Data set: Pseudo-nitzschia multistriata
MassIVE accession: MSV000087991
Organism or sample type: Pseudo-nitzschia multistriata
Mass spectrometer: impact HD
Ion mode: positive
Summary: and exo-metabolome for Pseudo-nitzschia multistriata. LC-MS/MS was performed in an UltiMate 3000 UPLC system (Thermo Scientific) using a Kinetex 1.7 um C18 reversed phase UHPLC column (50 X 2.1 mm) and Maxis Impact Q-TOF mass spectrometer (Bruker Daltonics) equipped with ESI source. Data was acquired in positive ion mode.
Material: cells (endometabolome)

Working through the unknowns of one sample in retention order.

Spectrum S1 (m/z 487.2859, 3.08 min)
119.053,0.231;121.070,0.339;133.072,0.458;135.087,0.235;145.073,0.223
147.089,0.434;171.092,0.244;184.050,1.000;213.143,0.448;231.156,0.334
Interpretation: By mass alone: 171.092 C11H11N2+.

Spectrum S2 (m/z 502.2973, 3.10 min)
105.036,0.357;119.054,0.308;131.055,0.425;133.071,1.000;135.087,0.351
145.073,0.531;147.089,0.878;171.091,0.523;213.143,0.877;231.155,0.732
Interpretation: By mass alone: 171.091 C11H11N2+.

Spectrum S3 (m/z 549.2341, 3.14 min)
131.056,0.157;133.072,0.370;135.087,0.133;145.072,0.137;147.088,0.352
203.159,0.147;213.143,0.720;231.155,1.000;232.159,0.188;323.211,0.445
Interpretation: No annotation.

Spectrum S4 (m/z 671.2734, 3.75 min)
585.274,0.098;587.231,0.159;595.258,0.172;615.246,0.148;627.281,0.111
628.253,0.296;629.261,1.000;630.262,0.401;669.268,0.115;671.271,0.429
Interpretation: Losses from the precursor: C2H2O to 629.261, CO2 to 627.281.

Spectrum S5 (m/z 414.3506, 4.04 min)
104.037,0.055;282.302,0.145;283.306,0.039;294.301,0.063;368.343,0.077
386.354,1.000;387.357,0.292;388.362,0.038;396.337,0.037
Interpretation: Candidate ion formulas, none certain: C24H49NO2P+, score 0.36. Losses from the precursor: CO to 386.354.

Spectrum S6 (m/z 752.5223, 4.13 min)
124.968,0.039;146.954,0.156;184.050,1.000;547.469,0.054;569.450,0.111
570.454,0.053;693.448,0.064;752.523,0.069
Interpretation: Candidate ion formulas, none certain: C40H76NNaO8P+, score 0.21.

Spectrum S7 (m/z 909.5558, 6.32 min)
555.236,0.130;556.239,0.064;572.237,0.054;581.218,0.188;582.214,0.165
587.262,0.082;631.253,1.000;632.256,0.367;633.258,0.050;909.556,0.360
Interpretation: Likely formula C55H74N4O6 ([M+Na]+, ion C55H74N4NaO6+). This ion alone may not settle the call.
Peak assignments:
555.236 C33H32N4NaO3+
581.218 C36H32NNaO5+•
582.214 C35H31N2NaO5+•
587.262 C34H36N4NaO4+
631.253 C35H36N4NaO6+
909.556 C55H74N4NaO6+ (precursor)
